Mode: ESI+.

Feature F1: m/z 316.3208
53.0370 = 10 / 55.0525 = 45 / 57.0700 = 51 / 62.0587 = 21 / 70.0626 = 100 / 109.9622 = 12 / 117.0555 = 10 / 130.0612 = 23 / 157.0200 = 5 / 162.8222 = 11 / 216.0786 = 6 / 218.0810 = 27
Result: Ion formula C19H42NO2+; adduct and structure open. This scan alone may not settle the call. Some main peaks are unassigned, so the spectrum may be mixed. Elutes at 147 s.

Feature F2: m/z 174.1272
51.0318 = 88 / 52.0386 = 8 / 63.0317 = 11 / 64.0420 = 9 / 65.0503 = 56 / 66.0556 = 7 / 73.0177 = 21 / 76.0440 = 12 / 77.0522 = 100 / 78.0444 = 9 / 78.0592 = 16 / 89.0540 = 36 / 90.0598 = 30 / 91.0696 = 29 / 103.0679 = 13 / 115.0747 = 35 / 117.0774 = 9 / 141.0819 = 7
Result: Ion formula C12H16N+; adduct and structure open. This scan alone may not settle the call. Some main peaks are unassigned, so the spectrum may be mixed. Elutes at 154 s.

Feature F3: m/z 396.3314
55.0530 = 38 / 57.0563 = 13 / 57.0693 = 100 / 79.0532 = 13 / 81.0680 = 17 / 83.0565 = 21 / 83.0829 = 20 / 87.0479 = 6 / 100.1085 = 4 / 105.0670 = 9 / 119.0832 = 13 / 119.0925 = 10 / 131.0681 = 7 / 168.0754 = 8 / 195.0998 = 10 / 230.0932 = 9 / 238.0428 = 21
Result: Likely formula C20H42O6 ([M+NH4]+, ion C20H46NO6+). This scan alone may not settle the call. Elutes at 146 s.
Assigned peaks: 81.0680: C6H9+; 79.0532: C6H7+; 57.0693: C4H9+; 55.0530: C4H7+

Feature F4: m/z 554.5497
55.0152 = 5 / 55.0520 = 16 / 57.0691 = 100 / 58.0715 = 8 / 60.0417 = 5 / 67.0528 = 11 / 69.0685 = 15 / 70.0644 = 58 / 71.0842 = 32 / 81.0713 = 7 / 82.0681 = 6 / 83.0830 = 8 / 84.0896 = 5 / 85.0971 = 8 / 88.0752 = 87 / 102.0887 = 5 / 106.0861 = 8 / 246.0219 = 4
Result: Ion formula probably C35H72NO3+. Elutes at 163 s.
Assigned peaks: 71.0842: C5H11+; 69.0685: C5H9+; 67.0528: C5H7+; 57.0691: C4H9+

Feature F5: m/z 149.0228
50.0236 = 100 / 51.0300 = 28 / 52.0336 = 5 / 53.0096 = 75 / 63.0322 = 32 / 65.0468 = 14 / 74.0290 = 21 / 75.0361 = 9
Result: Ion formula probably C8H5O3+. Some main peaks are unassigned, so the spectrum may be mixed. Elutes at 154 s.

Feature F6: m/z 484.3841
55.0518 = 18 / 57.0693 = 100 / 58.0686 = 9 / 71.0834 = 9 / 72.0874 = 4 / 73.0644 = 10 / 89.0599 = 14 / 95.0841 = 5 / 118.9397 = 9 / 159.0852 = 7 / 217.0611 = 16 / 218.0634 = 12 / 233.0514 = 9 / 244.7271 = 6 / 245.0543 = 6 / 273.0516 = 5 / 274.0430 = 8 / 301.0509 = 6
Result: Likely formula C24H50O8 ([M+NH4]+, ion C24H54NO8+). Class: Organooxygen compounds. Elutes at 145 s.
Assigned peaks: 95.0841: C7H11+; 89.0599: C4H9O2+; 73.0644: C4H9O+; 57.0693: C4H9+
Possible structures for C24H50O8 [M+NH4]+ (probability): CCCCCCCCCCOCCOCCOCCOCCOCCOCCOCCO, p=0.50; CC(C)CCCCCCCOCCOCCOCCOCCOCCOCCOCCO, p=0.05; CCCCCCCCOCCOCCOCCOCCOCCOCCOCCOCC, p=0.04; none of these, p=0.41

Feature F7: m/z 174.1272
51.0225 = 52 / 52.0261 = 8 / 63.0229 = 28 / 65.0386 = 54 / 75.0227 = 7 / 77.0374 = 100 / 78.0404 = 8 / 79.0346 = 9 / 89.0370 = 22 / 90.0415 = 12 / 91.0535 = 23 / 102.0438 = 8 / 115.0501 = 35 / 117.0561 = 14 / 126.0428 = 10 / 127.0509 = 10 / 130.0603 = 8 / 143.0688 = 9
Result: [M+H]+ of C12H15N; best candidate, uncertain: 2,2,4-Trimethyl-1,2-dihydroquinoline, CC1=CC(C)(C)Nc2ccccc21. Elutes at 153 s.
Assigned peaks: 91.0535: C7H7+; 89.0370: C7H5+; 77.0374: C6H5+; 65.0386: C5H5+; 63.0229: C5H3+; 51.0225: C4H3+
Possible structures for C12H15N [M+H]+ (probability): 2,2,4-Trimethyl-1,2-dihydroquinoline, CC1=CC(C)(C)Nc2ccccc21, p=0.55; none of these, p=0.45

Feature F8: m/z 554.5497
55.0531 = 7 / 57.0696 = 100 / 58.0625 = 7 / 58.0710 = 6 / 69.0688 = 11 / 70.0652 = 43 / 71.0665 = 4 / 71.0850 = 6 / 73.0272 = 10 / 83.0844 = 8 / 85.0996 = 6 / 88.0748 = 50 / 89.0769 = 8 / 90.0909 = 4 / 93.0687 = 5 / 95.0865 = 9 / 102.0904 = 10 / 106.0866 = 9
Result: Ion formula probably C35H72NO3+. Elutes at 160 s.
Assigned peaks: 95.0865: C7H11+; 93.0687: C7H9+; 85.0996: C6H13+; 83.0844: C6H11+; 73.0272: C3H5O2+; 71.0850: C5H11+; 69.0688: C5H9+; 57.0696: C4H9+; 55.0531: C4H7+

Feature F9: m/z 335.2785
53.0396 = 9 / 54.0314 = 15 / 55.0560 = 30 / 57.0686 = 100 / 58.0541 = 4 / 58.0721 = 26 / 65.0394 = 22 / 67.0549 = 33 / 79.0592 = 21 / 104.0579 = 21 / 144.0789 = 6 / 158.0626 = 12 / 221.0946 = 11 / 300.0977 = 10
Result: Likely formula C18H38O5 ([M+H]+, ion C18H39O5+). This scan alone may not settle the call. Elutes at 147 s.
Assigned peaks: 67.0549: C5H7+; 65.0394: C5H5+; 57.0686: C4H9+; 53.0396: C4H5+
Possible structures for C18H38O5 [M+H]+ (probability): 2-[2-[2-(2-decoxyethoxy)ethoxy]ethoxy]ethanol, CCCCCCCCCCOCCOCCOCCOCCO, p=0.31; 2-[2-(2-dodecylperoxyethoxy)ethoxy]ethanol, CCCCCCCCCCCCOOCCOCCOCCO, p=0.03; none of these, p=0.66

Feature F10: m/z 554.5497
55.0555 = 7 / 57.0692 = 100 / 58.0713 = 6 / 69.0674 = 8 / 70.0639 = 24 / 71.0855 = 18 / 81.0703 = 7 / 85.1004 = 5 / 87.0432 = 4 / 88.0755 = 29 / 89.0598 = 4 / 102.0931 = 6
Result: Ion formula probably C35H72NO3+. Elutes at 157 s.
Assigned peaks: 85.1004: C6H13+; 81.0703: C6H9+; 71.0855: C5H11+; 57.0692: C4H9+; 55.0555: C4H7+

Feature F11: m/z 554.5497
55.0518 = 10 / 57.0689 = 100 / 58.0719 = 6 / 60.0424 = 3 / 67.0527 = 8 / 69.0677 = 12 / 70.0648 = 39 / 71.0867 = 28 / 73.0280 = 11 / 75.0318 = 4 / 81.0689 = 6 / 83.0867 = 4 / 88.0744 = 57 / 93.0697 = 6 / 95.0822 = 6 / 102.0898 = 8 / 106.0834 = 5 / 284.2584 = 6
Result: Ion formula probably C35H72NO3+. Elutes at 151 s.
Assigned peaks: 284.2584: C17H34NO2+; 93.0697: C7H9+; 83.0867: C6H11+; 81.0689: C6H9+; 73.0280: C3H5O2+; 71.0867: C5H11+; 67.0527: C5H7+; 57.0689: C4H9+

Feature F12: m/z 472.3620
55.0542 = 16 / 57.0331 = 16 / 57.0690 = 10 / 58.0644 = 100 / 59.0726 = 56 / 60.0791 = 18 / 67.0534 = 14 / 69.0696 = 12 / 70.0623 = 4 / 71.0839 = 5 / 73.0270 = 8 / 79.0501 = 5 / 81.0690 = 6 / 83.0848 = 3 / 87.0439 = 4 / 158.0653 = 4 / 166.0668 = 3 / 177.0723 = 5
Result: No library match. No confident formula. By mass alone: 73.0270 C3H5O2+, 69.0696 C5H9+, 60.0791 C3H10N+, 58.0644 C3H8N+, 57.0690 C4H9+, 57.0331 C3H5O+, 55.0542 C4H7+. Elutes at 158 s.

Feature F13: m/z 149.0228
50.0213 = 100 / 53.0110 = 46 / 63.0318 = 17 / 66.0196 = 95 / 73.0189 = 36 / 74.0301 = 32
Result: Ion formula probably C8H5O3+. Some main peaks are unassigned, so the spectrum may be mixed. Elutes at 154 s.

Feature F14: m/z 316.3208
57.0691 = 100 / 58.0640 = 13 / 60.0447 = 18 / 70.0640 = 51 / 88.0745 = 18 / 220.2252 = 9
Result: [M+H]+ of C19H41NO2; a weak lead is 2-[2-hydroxyethyl(pentadecyl)amino]ethanol, CCCCCCCCCCCCCCCN(CCO)CCO or something close to it. Elutes at 145 s.
Assigned peaks: 88.0745: C4H10NO+; 70.0640: C4H8N+; 60.0447: C2H6NO+; 58.0640: C3H8N+; 57.0691: C4H9+
Possible structures for C19H41NO2 [M+H]+ (probability): 2-[2-hydroxyethyl(pentadecyl)amino]ethanol, CCCCCCCCCCCCCCCN(CCO)CCO, p=0.53; none of these, p=0.47

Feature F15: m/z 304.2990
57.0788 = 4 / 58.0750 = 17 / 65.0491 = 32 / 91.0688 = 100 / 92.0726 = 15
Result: Ion formula C21H38N+; adduct and structure open. Some main peaks are unassigned, so the spectrum may be mixed. Elutes at 156 s.

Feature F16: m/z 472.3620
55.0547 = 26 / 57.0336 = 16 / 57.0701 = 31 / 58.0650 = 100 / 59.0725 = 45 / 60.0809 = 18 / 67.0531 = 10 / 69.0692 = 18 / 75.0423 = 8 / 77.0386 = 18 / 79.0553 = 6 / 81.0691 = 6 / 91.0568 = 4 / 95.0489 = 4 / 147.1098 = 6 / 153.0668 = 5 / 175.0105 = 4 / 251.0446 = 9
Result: Ion formula probably C26H50NO6+. This spectrum alone may not be enough to confirm it. Elutes at 153 s.
Assigned peaks: 95.0489: C6H7O+; 81.0691: C6H9+; 79.0553: C6H7+; 77.0386: C6H5+; 75.0423: C3H7O2+; 69.0692: C5H9+; 67.0531: C5H7+; 57.0701: C4H9+; 57.0336: C3H5O+; 55.0547: C4H7+

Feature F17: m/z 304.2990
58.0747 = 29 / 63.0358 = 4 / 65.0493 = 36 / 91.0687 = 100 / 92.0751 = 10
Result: Ion formula C21H38N+; adduct and structure open. Some main peaks are unassigned, so the spectrum may be mixed. Elutes at 155 s.

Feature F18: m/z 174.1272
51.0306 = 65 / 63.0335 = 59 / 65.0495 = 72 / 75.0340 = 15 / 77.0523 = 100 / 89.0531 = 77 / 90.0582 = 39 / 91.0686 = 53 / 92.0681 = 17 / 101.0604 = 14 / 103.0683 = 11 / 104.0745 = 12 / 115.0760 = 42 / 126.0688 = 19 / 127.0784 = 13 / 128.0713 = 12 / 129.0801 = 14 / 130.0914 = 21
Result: Ion formula C12H16N+; adduct and structure open. This scan alone may not settle the call. Some main peaks are unassigned, so the spectrum may be mixed. Elutes at 153 s.

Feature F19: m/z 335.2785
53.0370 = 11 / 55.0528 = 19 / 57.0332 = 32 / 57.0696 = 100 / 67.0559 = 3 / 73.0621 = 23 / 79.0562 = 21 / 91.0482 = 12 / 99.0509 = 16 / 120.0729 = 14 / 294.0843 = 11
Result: Likely formula C18H38O5 ([M+H]+, ion C18H39O5+). This scan alone may not settle the call. Elutes at 146 s.
Assigned peaks: 57.0696: C4H9+; 57.0332: C3H5O+; 55.0528: C4H7+; 53.0370: C4H5+
Possible structures for C18H38O5 [M+H]+ (probability): 2-[2-[2-(2-decoxyethoxy)ethoxy]ethoxy]ethanol, CCCCCCCCCCOCCOCCOCCOCCO, p=0.42; 2-[2-[2-[2-(3-methylnonoxy)ethoxy]ethoxy]ethoxy]ethanol, CCCCCCC(C)CCOCCOCCOCCOCCO, p=0.05; none of these, p=0.53

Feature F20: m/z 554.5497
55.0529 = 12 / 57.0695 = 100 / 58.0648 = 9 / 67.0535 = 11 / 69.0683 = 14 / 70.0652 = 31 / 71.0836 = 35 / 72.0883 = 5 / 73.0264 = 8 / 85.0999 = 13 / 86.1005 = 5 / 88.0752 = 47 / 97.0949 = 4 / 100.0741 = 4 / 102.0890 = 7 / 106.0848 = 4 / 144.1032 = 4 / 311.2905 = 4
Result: Ion formula probably C35H72NO3+. Elutes at 151 s.
Assigned peaks: 311.2905: C20H39O2+; 85.0999: C6H13+; 69.0683: C5H9+; 67.0535: C5H7+; 57.0695: C4H9+; 55.0529: C4H7+

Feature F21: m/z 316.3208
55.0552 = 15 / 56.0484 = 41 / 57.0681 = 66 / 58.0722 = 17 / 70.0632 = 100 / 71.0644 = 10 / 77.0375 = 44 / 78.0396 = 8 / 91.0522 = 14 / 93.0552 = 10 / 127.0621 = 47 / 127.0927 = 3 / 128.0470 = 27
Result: Ion formula probably C19H42NO2+. This scan alone may not settle the call. Elutes at 146 s.

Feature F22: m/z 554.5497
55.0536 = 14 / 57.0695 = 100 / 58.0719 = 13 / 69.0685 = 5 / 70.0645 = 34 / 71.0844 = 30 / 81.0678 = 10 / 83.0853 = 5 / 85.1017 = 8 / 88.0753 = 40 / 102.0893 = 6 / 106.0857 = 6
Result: Ion formula probably C35H72NO3+. Elutes at 159 s.
Assigned peaks: 85.1017: C6H13+; 83.0853: C6H11+; 71.0844: C5H11+; 69.0685: C5H9+; 57.0695: C4H9+; 55.0536: C4H7+

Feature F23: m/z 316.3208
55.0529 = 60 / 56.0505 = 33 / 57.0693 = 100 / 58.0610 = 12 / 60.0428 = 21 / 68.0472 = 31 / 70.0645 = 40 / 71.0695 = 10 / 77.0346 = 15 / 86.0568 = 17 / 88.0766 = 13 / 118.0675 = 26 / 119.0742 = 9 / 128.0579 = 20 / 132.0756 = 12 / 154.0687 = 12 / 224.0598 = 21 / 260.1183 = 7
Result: Likely formula C19H41NO2 ([M+H]+, ion C19H42NO2+). Elutes at 147 s.
Assigned peaks: 88.0766: C4H10NO+; 70.0645: C4H8N+; 60.0428: C2H6NO+; 57.0693: C4H9+; 56.0505: C3H6N+; 55.0529: C4H7+
Possible structures (probability): 3-[3-hydroxypropyl(tridecyl)amino]propan-1-ol, CCCCCCCCCCCCCN(CCCO)CCCO as [M+H]+, p=0.43; Methyl stearate, CCCCCCCCCCCCCCCCCC(=O)OC as [M+NH4]+, p=0.04; none of these, p=0.53

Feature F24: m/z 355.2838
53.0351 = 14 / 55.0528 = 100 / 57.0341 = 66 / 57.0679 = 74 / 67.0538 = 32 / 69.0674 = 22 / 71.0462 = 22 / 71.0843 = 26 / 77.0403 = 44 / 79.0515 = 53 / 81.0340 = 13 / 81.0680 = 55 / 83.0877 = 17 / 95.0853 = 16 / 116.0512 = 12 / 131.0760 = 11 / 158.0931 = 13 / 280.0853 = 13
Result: Ion formula probably C21H39O4+. This scan alone may not settle the call. Elutes at 151 s.
Assigned peaks: 95.0853: C7H11+; 81.0680: C6H9+; 81.0340: C5H5O+; 71.0843: C5H11+; 67.0538: C5H7+; 57.0341: C3H5O+; 55.0528: C4H7+

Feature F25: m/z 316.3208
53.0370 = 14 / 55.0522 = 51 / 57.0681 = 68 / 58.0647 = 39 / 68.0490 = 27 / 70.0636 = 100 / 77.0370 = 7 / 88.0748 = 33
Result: [M+H]+ of C19H41NO2; a weak lead is 2-[2-hydroxyethyl(pentadecyl)amino]ethanol, CCCCCCCCCCCCCCCN(CCO)CCO or something close to it. Class: Organonitrogen compounds. Elutes at 145 s.
Assigned peaks: 88.0748: C4H10NO+; 70.0636: C4H8N+; 68.0490: C4H6N+; 58.0647: C3H8N+; 57.0681: C4H9+; 53.0370: C4H5+
Possible structures for C19H41NO2 [M+H]+ (probability): 2-[2-hydroxyethyl(pentadecyl)amino]ethanol, CCCCCCCCCCCCCCCN(CCO)CCO, p=0.54; none of these, p=0.46

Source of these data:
Species: Antarctic bacteria
MS platform: Agilent QTOF
Study: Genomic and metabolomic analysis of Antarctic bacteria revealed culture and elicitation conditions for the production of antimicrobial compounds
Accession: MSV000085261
